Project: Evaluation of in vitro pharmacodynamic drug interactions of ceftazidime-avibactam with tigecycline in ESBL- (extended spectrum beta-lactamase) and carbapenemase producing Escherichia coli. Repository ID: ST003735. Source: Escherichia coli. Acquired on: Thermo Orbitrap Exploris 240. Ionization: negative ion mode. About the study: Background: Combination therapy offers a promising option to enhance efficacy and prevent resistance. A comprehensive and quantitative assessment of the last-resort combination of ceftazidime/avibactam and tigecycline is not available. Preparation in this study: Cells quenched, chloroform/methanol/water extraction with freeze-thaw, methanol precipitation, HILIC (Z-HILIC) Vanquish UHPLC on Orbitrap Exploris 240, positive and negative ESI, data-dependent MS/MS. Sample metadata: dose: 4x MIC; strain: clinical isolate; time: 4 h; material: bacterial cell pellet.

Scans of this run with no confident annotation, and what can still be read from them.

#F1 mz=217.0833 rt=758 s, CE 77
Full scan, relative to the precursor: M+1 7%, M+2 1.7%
59.0140 (999, C2H3O2- (C6H10N2O3 lost)), 59.8988 (46), 62.9637 (48), 78.9592 (501), 87.0568 (163, C3H7N2O- (C5H6O4 lost)), 88.0405 (572, C3H6NO2- (C5H7NO3 lost)), 96.9698 (464), 102.0564 (109, C4H8NO2- (C4H5NO3 lost)), 106.9786 (49), 112.0774 (56, C6H10NO- (C2H3NO4 lost)), 128.0357 (283, C5H6NO3- (C3H7NO2 lost)), 129.1036 (367, C6H13N2O- (C2O4 lost)), 155.0839 (67), 173.0939 (254, C7H13N2O3- (CO2 lost)), 174.9927 (314), 178.0565 (54), 199.0727 (202, C8H11N2O4- (H2O lost)), 217.0839 (225, C8H13N2O5- (precursor))
Which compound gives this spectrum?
Ion C8H13N2O5-, likely [M-H]- of C8H14N2O5; structure open. Estimated probability 0.90.
Chance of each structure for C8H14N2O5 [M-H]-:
22% Alanine glutamate, CC(N)C(=O)NC(CCC(=O)O)C(=O)O
13% CC(=O)OCC(NC(=O)C(C)N)C(=O)O (in silico)
65% something else

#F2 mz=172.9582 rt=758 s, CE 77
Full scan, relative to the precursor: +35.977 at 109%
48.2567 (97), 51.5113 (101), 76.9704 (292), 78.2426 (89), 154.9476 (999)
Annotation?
Likely inorganic or metal-containing ion. This scan alone may not settle the call. Estimated probability 0.78.

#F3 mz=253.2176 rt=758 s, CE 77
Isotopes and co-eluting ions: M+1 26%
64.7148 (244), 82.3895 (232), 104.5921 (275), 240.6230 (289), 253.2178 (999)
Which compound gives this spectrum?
The ion is C16H29O2-. This scan alone may not settle the call. Some main peaks are unassigned, so the spectrum may be mixed.

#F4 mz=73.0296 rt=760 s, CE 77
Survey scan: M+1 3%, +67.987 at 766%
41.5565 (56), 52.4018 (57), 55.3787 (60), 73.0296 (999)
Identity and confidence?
The ion is C3H5O2-. This scan alone may not settle the call.

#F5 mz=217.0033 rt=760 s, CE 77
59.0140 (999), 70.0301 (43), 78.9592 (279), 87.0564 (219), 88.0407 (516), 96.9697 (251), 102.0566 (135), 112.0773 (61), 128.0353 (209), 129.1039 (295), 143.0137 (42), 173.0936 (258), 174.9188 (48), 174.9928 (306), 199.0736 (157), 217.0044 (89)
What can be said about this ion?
Likely inorganic or metal-containing ion. This scan alone may not settle the call. Estimated probability 0.78. The spectrum may be mixed.

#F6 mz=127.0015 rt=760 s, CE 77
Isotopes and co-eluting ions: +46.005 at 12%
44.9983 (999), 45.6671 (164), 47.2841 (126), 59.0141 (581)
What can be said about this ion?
Reads as salt cluster ion (C3H4O4Na-). Estimated probability 0.97.

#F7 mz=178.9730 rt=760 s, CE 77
44.7292 (117), 49.0276 (113), 78.9592 (999, O3P- (C2H5NaO3 lost)), 96.9698 (875, H2O4P- (C2H3NaO2 lost)), 142.5548 (116), 144.3563 (124)
Annotation?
Best ion formula, uncertain: C2H5NaO6P-. Another ion of the same compound would help confirm this. Estimated probability 0.68. The spectrum may be mixed.

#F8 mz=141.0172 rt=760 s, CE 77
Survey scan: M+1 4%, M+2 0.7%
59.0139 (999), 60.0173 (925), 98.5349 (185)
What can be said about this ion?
Best ion formula, uncertain: C4H6NaO4-. Another ion of the same compound would help confirm this. Some main peaks are unassigned, so the spectrum may be mixed.
